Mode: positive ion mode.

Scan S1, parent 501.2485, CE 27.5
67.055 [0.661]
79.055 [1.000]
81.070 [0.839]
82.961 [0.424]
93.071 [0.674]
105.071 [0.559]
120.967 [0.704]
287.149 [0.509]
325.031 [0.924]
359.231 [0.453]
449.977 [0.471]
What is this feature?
Ion formula probably C28H37O8+. Confidence 0.86.
Fragment ions: m/z 67.055 C5H7+; m/z 79.055 C6H7+; m/z 81.070 C6H9+; m/z 93.071 C7H9+; m/z 105.071 C8H9+; m/z 287.149 C14H23O6+

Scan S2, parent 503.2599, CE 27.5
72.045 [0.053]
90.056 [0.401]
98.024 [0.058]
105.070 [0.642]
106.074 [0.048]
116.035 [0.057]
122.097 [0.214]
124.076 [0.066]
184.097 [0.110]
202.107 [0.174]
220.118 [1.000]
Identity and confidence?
Ranked ion formulas (unconfirmed): C23H39N2O10+ (83% of fragment height). Assuming C23H39N2O10+: fragments: 220.118 C9H18NO5+, 202.107 C9H16NO4+, 184.097 C9H14NO3+, 124.076 C7H10NO+, 122.097 C8H12N+, 116.035 C4H6NO3+, 105.070 C8H9+, 98.024 C4H4NO2+, 90.056 C3H8NO2+, 72.045 C3H6NO+.

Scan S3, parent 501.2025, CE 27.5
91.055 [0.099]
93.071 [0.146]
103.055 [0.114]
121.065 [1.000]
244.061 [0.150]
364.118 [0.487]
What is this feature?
Ion formula probably C29H29N2O6+. Confidence 0.87.
Fragment ions: m/z 91.055 C7H7+; m/z 93.071 C7H9+; m/z 103.055 C8H7+; m/z 121.065 C8H9O+; m/z 244.061 C13H10NO4+; m/z 364.118 C21H18NO5+

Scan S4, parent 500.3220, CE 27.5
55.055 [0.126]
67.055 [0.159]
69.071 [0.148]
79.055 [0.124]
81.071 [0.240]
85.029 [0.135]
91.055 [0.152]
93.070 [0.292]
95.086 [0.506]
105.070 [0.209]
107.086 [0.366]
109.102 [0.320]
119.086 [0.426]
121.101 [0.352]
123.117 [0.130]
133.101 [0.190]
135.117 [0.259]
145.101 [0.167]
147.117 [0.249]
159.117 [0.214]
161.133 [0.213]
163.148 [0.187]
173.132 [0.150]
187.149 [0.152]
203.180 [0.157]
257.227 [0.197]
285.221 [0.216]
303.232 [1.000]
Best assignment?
C26H46NO8+; most likely C26H42O8 as [M+NH4]+. No structure assigned. Confidence 0.89.
Fragment ions: m/z 55.055 C4H7+; m/z 67.055 C5H7+; m/z 69.071 C5H9+; m/z 79.055 C6H7+; m/z 81.071 C6H9+; m/z 85.029 C4H5O2+; m/z 91.055 C7H7+; m/z 93.070 C7H9+; m/z 95.086 C7H11+; m/z 105.070 C8H9+; m/z 107.086 C8H11+; m/z 109.102 C8H13+; m/z 119.086 C9H11+; m/z 121.101 C9H13+; m/z 123.117 C9H15+; m/z 133.101 C10H13+; m/z 135.117 C10H15+; m/z 145.101 C11H13+; m/z 147.117 C11H15+; m/z 159.117 C12H15+; m/z 161.133 C12H17+; m/z 163.148 C12H19+; m/z 173.132 C13H17+; m/z 187.149 C14H19+; m/z 203.180 C15H23+; m/z 257.227 C19H29+; m/z 303.232 C20H31O2+

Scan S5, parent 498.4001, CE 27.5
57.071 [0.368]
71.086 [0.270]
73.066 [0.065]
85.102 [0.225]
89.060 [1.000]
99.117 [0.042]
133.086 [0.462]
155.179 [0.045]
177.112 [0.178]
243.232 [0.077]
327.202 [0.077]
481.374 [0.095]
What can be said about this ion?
Tentatively CCCCCCCCCCCOCCOCCOCCOCCOCCOCCOCCO or a related isomer (C25H52O8, [M+NH4]+). Likely class: Organooxygen compounds. Confidence 0.52.
Candidates for C25H52O8 [M+NH4]+, with the chance of each: 30% CCCCCCCCCCOCC(C)OCCOCCOCCOCCOCCOCCO; 12% CCCCCCCCCCCOCCOCCOCCOCCOCCOCCOCCO; 58% not listed
Fragment ions: m/z 57.071 C4H9+; m/z 71.086 C5H11+; m/z 73.066 C4H9O+; m/z 85.102 C6H13+; m/z 89.060 C4H9O2+; m/z 99.117 C7H15+; m/z 133.086 C6H13O3+; m/z 155.179 C11H23+; m/z 177.112 C8H17O4+; m/z 243.232 C15H31O2+; m/z 327.202 C14H31O8+; m/z 481.374 C25H53O8+ (NH3 lost)

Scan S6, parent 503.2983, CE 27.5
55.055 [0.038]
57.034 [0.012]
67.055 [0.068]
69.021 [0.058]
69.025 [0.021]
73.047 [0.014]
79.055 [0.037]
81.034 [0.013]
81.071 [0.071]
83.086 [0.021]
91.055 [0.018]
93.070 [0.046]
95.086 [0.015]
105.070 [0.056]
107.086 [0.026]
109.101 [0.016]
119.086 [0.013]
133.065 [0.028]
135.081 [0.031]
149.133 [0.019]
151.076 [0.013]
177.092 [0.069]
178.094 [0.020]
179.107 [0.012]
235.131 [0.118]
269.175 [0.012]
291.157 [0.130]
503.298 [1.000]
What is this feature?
C27H44NaO7+; most likely C27H44O7 as [M+Na]+. No structure assigned. Confidence 0.83.
Fragment ions: m/z 55.055 C4H7+; m/z 57.034 C3H5O+; m/z 67.055 C5H7+; m/z 79.055 C6H7+; m/z 81.034 C5H5O+; m/z 81.071 C6H9+; m/z 83.086 C6H11+; m/z 91.055 C7H7+; m/z 93.070 C7H9+; m/z 95.086 C7H11+; m/z 105.070 C8H9+; m/z 107.086 C8H11+; m/z 109.101 C8H13+; m/z 119.086 C9H11+; m/z 133.065 C9H9O+; m/z 135.081 C9H11O+; m/z 149.133 C11H17+; m/z 151.076 C9H11O2+; m/z 177.092 C11H13O2+; m/z 179.107 C11H15O2+; m/z 235.131 C12H20NaO3+; m/z 269.175 C15H25O4+; m/z 291.157 C15H24NaO4+; m/z 503.298 precursor

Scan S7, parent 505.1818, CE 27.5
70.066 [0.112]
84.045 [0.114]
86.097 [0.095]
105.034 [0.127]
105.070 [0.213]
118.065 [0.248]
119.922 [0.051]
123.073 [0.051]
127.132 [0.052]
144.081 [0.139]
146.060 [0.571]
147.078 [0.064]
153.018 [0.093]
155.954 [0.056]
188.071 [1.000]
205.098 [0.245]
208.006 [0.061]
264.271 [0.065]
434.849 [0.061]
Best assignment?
Ranked ion formulas (unconfirmed): C24H29N2O10+ (63% of fragment height). Assuming C24H29N2O10+: main product ions: 205.098 C11H13N2O2+, 188.071 C11H10NO2+, 153.018 C7H5O4+, 146.060 C9H8NO+, 144.081 C10H10N+, 118.065 C8H8N+, 105.070 C8H9+, 105.034 C7H5O+, 86.097 C5H12N+, 84.045 C4H6NO+, 70.066 C4H8N+.

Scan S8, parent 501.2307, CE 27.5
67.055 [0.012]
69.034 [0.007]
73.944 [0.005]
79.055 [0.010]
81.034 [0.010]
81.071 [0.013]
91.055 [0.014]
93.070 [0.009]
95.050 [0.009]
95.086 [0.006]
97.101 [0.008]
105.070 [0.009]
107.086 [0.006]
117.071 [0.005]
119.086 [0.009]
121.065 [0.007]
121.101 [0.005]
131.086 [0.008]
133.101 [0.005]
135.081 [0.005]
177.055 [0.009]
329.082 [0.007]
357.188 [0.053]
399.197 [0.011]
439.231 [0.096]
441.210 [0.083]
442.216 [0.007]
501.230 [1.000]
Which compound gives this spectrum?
Precursor loses C2H4O2 to 441.210. Small ions: 133.101 C10H13+, 131.086 C10H11+, 121.101 C9H13+, 121.065 C8H9O+, 119.086 C9H11+, 107.086 C8H11+, 105.070 C8H9+, 97.101 C7H13+, 95.086 C7H11+, 95.050 C6H7O+, 93.070 C7H9+, 91.055 C7H7+.

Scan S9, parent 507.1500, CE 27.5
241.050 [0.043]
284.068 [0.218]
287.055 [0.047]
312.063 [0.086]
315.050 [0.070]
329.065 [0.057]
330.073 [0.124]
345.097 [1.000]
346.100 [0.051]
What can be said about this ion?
Tentatively COc1cc(OC)c2c(=O)c(OC)c(-c3ccc(O)c(OC4OC(CO)C(O)C(O)C4O)c3)oc2c1 or a related isomer (C24H26O12, [M+H]+). Likely class: Flavonoids. Confidence 0.51.
Fragment ions: m/z 241.050 C14H9O4+; m/z 284.068 C16H12O5+•; m/z 287.055 C15H11O6+; m/z 315.050 C16H11O7+; m/z 329.065 C17H13O7+; m/z 330.073 C17H14O7+•; m/z 345.097 C18H17O7+

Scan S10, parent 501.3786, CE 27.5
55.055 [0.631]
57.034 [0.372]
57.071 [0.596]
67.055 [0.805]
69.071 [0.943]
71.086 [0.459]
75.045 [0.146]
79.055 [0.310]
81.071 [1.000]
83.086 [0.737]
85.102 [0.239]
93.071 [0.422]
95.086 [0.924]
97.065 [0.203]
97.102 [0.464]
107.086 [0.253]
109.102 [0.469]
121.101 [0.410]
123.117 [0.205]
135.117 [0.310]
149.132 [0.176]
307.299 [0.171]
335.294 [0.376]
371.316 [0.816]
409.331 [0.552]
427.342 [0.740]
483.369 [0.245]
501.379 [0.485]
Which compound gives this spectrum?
Precursor loses H2O to 483.369. Small ions: 149.132 C11H17+, 135.117 C10H15+, 123.117 C9H15+, 121.101 C9H13+, 109.102 C8H13+, 107.086 C8H11+, 97.102 C7H13+, 97.065 C6H9O+, 95.086 C7H11+, 93.071 C7H9+.

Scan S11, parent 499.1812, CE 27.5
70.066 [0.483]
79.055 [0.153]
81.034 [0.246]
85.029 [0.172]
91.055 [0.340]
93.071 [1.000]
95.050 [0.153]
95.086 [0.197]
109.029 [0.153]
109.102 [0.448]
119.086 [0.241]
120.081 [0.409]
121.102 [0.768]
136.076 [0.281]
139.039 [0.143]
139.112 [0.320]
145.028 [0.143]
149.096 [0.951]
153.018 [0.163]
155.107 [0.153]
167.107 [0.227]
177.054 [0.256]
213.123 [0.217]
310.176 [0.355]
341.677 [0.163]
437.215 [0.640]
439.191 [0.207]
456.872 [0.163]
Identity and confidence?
Small ions: 167.107 C10H15O2+, 155.107 C9H15O2+, 149.096 C10H13O+, 139.112 C9H15O+, 136.076 C8H10NO+, 121.102 C9H13+, 120.081 C8H10N+, 119.086 C9H11+, 109.102 C8H13+, 109.029 C6H5O2+, 95.086 C7H11+, 95.050 C6H7O+, 91.055 C7H7+, 81.034 C5H5O+, 79.055 C6H7+. Commonly read as 136.076 (tyrosine immonium), 120.081 (phenylalanine immonium), 91.055 (benzyl or tropylium), though other structures fit.

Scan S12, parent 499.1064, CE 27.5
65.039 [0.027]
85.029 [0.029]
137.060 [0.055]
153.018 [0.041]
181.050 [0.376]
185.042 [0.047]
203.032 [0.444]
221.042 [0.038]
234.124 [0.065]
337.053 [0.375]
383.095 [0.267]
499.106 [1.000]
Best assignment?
Ion formula probably C19H24NaO14+. Confidence 0.83.
Fragment ions: m/z 65.039 C5H5+; m/z 85.029 C4H5O2+; m/z 137.060 C8H9O2+; m/z 153.018 C7H5O4+; m/z 181.050 C9H9O4+; m/z 185.042 C6H10NaO5+; m/z 203.032 C9H8NaO4+; m/z 221.042 C9H10NaO5+; m/z 337.053 C13H14NaO9+; m/z 383.095 C15H20NaO10+; m/z 499.106 precursor

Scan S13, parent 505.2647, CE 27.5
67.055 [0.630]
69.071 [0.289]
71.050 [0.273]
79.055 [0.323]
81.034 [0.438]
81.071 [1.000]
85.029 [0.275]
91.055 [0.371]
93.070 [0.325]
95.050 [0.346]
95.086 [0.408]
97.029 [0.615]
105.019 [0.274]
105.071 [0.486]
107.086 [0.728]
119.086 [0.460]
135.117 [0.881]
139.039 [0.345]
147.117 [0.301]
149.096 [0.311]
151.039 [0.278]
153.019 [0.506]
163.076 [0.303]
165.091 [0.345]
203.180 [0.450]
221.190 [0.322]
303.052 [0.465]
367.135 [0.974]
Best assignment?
Small ions: 149.096 C10H13O+, 147.117 C11H15+, 139.039 C7H7O3+, 135.117 C10H15+, 119.086 C9H11+, 105.019 C3H5O4+, 97.029 C5H5O2+, 95.086 C7H11+, 93.070 C7H9+, 85.029 C4H5O2+, 71.050 C4H7O+.

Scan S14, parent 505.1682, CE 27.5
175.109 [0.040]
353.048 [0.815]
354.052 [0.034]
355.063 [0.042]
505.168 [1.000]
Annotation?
Ion formula probably C23H30NaO11+. Confidence 0.80.
Fragment ions: m/z 175.109 C10H16NaO+; m/z 353.048 C13H14NaO10+; m/z 355.063 C13H16NaO10+; m/z 505.168 precursor

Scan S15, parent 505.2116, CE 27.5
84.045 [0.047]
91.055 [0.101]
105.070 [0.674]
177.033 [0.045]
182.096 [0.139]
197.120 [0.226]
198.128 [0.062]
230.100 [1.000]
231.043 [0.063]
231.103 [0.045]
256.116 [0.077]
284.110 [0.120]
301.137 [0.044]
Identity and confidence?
Ranked ion formulas (unconfirmed): C24H33N4O6S+ (93% of fragment height). Small ions: 105.070 C8H9+, 91.055 C7H7+.

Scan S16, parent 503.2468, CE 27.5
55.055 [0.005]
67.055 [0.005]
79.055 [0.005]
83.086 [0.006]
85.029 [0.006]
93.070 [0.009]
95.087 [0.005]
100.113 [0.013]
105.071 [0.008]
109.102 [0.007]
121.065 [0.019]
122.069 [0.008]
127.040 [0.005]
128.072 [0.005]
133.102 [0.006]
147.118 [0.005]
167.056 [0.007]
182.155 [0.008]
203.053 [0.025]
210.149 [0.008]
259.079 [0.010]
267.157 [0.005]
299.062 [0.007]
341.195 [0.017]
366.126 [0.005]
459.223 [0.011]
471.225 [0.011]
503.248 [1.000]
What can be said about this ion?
Precursor loses C6H10O5 to 341.195. Small ions: 167.056 C6H7N4O2+, 133.102 C10H13+, 121.065 C8H9O+, 105.071 C8H9+, 93.070 C7H9+.

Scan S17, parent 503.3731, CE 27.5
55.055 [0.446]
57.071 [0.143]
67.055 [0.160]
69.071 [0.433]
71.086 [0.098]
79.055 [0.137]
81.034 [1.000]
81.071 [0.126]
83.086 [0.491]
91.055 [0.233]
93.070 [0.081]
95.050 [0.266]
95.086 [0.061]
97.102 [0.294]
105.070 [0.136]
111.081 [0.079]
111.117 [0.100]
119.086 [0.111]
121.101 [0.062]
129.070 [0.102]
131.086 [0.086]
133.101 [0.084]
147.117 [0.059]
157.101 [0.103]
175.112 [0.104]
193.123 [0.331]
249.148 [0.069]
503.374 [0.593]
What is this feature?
Ion formula probably C31H51O5+. Confidence 0.90.
Fragment ions: m/z 55.055 C4H7+; m/z 57.071 C4H9+; m/z 67.055 C5H7+; m/z 69.071 C5H9+; m/z 71.086 C5H11+; m/z 79.055 C6H7+; m/z 81.034 C5H5O+; m/z 81.071 C6H9+; m/z 83.086 C6H11+; m/z 91.055 C7H7+; m/z 93.070 C7H9+; m/z 95.050 C6H7O+; m/z 95.086 C7H11+; m/z 97.102 C7H13+; m/z 105.070 C8H9+; m/z 111.081 C7H11O+; m/z 111.117 C8H15+; m/z 119.086 C9H11+; m/z 121.101 C9H13+; m/z 129.070 C10H9+; m/z 131.086 C10H11+; m/z 133.101 C10H13+; m/z 147.117 C11H15+; m/z 157.101 C12H13+; m/z 175.112 C12H15O+; m/z 193.123 C12H17O2+; m/z 249.148 C15H21O3+; m/z 503.374 precursor

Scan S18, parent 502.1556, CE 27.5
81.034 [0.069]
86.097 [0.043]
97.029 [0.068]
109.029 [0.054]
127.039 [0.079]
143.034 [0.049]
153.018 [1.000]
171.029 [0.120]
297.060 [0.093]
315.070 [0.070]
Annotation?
Tentatively COc1cc(O)cc(OC)c1OC1OC(COC(=O)c2cc(O)c(O)c(O)c2)C(O)C(O)C1O or a related isomer (C21H24O13, [M+NH4]+). Likely class: Organooxygen compounds. Confidence 0.52.
Fragment ions: m/z 81.034 C5H5O+; m/z 97.029 C5H5O2+; m/z 109.029 C6H5O2+; m/z 127.039 C6H7O3+; m/z 143.034 C6H7O4+; m/z 153.018 C7H5O4+; m/z 171.029 C7H7O5+

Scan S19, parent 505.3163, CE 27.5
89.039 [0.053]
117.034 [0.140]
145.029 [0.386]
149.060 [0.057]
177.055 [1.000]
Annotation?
Ion formula probably C29H45O7+. Confidence 0.54.
Candidates, with the chance of each: 6% COc1cc(C=CC(=O)OCCCCCCCCCCCCCCC2C(=O)OC(C)C2O)ccc1O as [M+H]+ (in silico); 6% COc1cc(C=CC(=O)OCCCCCCCCCCCCCCCC(=O)OC(CO)CO)ccc1O as [M+H-H2O]+; 88% not listed
Fragment ions: m/z 89.039 C7H5+; m/z 117.034 C8H5O+; m/z 145.029 C9H5O2+; m/z 149.060 C9H9O2+; m/z 177.055 C10H9O3+

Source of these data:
Species named by the depositors: Persicaria chinensis
Mass spectrometer: Q Exactive
Title: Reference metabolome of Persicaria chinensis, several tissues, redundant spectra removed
